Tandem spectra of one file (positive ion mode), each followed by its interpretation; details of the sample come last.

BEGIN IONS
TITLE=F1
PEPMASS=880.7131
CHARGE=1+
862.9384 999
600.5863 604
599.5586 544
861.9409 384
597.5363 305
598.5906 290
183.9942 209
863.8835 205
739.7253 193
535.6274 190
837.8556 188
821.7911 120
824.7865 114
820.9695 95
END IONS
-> Composition C52H99NO7P+; not identified further. This scan alone may not settle the call. Elutes at 68.8 min.

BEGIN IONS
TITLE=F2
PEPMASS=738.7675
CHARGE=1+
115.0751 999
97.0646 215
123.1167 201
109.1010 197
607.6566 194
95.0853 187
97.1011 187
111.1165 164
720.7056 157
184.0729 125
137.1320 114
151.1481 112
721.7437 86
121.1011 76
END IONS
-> Formula candidates: C48H100NO3+ (74% of fragment height). Low-mass fragments fit 137.1320 C10H17+, 123.1167 C9H15+, 115.0751 C6H11O2+, 111.1165 C8H15+, 109.1010 C8H13+, 97.1011 C7H13+, 97.0646 C6H9O+, 95.0853 C7H11+. Elutes at 68.8 min.

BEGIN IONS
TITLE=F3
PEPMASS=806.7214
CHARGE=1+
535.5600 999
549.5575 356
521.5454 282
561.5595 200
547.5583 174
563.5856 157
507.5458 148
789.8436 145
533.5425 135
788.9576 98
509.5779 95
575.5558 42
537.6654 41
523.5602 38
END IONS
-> Composition C50H96NO6+; not identified further. This scan alone may not settle the call. Elutes at 68.9 min.

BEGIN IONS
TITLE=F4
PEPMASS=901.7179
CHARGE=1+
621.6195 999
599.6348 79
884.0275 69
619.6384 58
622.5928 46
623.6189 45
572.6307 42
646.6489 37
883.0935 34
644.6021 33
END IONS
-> Ion formula probably C57H98NaO6+. Elutes at 69.0 min.

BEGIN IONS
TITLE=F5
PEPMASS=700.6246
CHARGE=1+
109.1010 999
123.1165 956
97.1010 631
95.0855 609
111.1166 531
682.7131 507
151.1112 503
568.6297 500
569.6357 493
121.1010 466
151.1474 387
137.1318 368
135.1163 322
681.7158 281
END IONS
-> Formula candidates: C45H82NO4+ (68% of fragment height). Low-mass fragments fit 151.1474 C11H19+, 137.1318 C10H17+, 123.1165 C9H15+, 121.1010 C9H13+, 111.1166 C8H15+, 109.1010 C8H13+, 97.1010 C7H13+, 95.0855 C7H11+. Elutes at 69.0 min.

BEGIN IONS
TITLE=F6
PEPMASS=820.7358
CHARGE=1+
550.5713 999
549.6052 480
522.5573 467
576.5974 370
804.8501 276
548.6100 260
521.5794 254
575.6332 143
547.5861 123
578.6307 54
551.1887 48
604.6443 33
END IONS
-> Ion formula probably C51H98NO6+. Elutes at 69.2 min.

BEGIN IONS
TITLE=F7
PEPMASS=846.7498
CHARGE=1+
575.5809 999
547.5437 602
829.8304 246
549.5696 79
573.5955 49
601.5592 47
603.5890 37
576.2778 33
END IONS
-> Composition C53H100NO6+; not identified further. This scan alone may not settle the call. Elutes at 69.3 min.

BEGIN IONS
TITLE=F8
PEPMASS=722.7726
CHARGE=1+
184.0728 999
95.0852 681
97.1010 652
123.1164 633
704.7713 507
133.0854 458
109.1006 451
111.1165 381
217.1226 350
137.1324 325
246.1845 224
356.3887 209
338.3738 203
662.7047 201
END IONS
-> Low-mass fragments fit 137.1324 C10H17+, 123.1164 C9H15+, 111.1165 C8H15+, 109.1006 C8H13+, 97.1010 C7H13+, 95.0852 C7H11+. Elutes at 69.3 min.

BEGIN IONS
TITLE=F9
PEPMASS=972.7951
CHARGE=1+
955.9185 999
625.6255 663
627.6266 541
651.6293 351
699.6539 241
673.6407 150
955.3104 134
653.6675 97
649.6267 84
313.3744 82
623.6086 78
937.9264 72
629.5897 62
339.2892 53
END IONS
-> Ion formula probably C63H106NO6+. Class: Glycerolipids. Estimated probability 0.75. Elutes at 69.3 min.

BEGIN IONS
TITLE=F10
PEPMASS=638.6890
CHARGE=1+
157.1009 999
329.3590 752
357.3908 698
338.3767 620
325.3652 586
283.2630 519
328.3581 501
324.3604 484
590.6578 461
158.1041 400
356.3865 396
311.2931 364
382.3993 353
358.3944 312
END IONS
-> Low-mass fragments fit 157.1009 C12H13+. Elutes at 69.4 min.

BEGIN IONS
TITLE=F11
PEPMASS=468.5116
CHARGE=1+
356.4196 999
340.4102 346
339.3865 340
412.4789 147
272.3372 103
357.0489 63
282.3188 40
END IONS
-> Composition C31H66NO+; not identified further. This scan alone may not settle the call. Some main peaks are unassigned, so the spectrum may be mixed. Elutes at 69.4 min.

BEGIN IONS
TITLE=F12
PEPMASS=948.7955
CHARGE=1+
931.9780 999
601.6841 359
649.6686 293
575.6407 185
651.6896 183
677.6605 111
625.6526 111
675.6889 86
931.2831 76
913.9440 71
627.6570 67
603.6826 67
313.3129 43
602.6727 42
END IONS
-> Ion formula probably C61H106NO6+. Elutes at 69.5 min.

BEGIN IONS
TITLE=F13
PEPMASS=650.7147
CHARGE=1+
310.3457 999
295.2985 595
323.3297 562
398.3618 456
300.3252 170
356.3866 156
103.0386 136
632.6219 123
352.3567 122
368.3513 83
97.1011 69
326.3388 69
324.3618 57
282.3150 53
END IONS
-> Formula candidates: C44H92NO+ (69% of fragment height). Low-mass fragments fit 103.0386 C4H7O3+, 97.1011 C7H13+. Elutes at 69.6 min.

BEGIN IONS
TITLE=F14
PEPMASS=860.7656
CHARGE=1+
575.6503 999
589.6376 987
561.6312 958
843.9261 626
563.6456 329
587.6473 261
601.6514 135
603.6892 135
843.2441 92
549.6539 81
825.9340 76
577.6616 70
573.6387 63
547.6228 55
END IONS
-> Ion formula probably C54H102NO6+. Elutes at 69.8 min.

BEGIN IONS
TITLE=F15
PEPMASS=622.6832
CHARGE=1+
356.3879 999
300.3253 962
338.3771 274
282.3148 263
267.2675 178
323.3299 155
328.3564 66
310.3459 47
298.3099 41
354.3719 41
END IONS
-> Formula candidates: C42H88NO+ (93% of fragment height). Elutes at 69.9 min.

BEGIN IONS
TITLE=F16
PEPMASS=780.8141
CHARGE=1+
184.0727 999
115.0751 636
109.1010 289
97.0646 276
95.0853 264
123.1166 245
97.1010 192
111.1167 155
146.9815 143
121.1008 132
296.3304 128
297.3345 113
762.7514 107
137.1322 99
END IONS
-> Low-mass fragments fit 137.1322 C10H17+, 123.1166 C9H15+, 121.1008 C9H13+, 111.1167 C8H15+, 109.1010 C8H13+, 97.1010 C7H13+, 97.0646 C6H9O+, 95.0853 C7H11+. Elutes at 69.9 min.

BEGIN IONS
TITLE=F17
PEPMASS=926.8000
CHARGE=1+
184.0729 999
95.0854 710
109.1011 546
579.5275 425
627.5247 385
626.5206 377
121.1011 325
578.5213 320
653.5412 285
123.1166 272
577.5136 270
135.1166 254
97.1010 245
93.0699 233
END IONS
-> Low-mass fragments fit 135.1166 C10H15+, 123.1166 C9H15+, 121.1011 C9H13+, 109.1011 C8H13+, 97.1010 C7H13+, 95.0854 C7H11+, 93.0699 C7H9+. Elutes at 69.9 min.

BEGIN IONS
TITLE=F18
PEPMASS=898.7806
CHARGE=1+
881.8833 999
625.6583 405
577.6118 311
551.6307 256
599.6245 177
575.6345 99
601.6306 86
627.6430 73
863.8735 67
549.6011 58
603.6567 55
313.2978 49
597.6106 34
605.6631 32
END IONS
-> Ion formula probably C57H104NO6+. This scan alone may not settle the call. Elutes at 69.9 min.

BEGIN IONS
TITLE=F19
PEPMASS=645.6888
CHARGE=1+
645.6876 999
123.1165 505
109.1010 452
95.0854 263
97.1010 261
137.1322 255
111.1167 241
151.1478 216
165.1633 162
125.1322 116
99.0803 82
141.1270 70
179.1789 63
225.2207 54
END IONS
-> Ion formula probably C45H89O+. Estimated probability 0.56. Elutes at 70.0 min.

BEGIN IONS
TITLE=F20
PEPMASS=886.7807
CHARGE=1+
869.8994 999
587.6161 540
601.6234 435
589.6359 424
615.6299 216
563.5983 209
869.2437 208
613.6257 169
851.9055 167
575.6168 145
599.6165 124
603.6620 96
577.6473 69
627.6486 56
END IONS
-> Ion formula probably C56H104NO6+. This scan alone may not settle the call. Elutes at 70.0 min.

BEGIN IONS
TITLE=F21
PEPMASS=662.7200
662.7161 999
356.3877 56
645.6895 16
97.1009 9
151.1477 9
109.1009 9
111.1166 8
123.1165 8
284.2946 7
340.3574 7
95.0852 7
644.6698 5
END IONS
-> Low-mass fragments fit 151.1477 C11H19+, 123.1165 C9H15+, 111.1166 C8H15+, 109.1009 C8H13+, 97.1009 C7H13+, 95.0852 C7H11+. Elutes at 70.1 min.

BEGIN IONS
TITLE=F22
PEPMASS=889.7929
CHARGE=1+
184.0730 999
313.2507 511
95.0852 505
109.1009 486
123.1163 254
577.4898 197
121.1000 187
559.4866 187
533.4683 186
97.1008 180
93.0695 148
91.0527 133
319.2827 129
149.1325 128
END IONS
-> Low-mass fragments fit 149.1325 C11H17+, 123.1163 C9H15+, 121.1000 C9H13+, 109.1009 C8H13+, 97.1008 C7H13+, 95.0852 C7H11+, 93.0695 C7H9+. Elutes at 70.1 min.

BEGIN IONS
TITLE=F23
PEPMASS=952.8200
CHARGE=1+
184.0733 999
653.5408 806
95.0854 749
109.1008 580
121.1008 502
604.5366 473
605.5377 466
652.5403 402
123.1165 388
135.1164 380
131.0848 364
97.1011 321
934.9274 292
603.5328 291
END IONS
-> Low-mass fragments fit 135.1164 C10H15+, 131.0848 C10H11+, 123.1165 C9H15+, 121.1008 C9H13+, 109.1008 C8H13+, 97.1011 C7H13+, 95.0854 C7H11+. Elutes at 70.1 min.

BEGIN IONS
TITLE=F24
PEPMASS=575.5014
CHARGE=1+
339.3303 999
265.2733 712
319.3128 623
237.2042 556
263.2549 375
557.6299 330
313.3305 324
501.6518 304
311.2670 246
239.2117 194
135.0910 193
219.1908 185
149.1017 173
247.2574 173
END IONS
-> Composition C37H67O4+; not identified further. This scan alone may not settle the call. Some main peaks are unassigned, so the spectrum may be mixed. Elutes at 70.2 min.

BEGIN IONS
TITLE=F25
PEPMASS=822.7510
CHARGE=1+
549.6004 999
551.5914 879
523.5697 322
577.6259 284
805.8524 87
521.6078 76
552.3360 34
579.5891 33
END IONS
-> Ion formula probably C51H100NO6+. This scan alone may not settle the call. Elutes at 70.2 min.

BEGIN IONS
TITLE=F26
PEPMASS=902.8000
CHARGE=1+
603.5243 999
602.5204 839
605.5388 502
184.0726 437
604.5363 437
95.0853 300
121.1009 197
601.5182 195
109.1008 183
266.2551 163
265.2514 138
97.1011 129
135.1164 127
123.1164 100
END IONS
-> Low-mass fragments fit 135.1164 C10H15+, 123.1164 C9H15+, 121.1009 C9H13+, 109.1008 C8H13+, 97.1011 C7H13+, 95.0853 C7H11+. Elutes at 70.3 min.

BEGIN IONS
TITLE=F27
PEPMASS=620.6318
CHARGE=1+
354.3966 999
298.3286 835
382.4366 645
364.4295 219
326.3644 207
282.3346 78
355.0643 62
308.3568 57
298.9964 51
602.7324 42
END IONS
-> Composition C41H82NO2+; not identified further. This scan alone may not settle the call. Some main peaks are unassigned, so the spectrum may be mixed. Elutes at 70.3 min.

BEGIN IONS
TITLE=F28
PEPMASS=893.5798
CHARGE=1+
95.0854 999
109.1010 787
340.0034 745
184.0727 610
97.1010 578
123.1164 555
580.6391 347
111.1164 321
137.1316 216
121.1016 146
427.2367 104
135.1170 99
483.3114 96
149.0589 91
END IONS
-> Low-mass fragments fit 137.1316 C10H17+, 135.1170 C10H15+, 123.1164 C9H15+, 121.1016 C9H13+, 111.1164 C8H15+, 109.1010 C8H13+, 97.1010 C7H13+, 95.0854 C7H11+. Elutes at 70.3 min.

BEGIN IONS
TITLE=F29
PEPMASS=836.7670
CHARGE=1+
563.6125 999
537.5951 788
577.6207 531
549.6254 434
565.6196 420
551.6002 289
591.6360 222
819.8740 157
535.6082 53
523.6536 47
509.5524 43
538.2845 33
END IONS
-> Composition C52H102NO6+; not identified further. Class: Glycerolipids. This scan alone may not settle the call. Estimated probability 0.98. Elutes at 70.3 min.

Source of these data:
Organism or sample type: Homo sapiens
MS platform: LTQ Orbitrap Velos
Material: primary lung fibroblasts
Time: 48 h
Treatment: mock infection (control)
Method: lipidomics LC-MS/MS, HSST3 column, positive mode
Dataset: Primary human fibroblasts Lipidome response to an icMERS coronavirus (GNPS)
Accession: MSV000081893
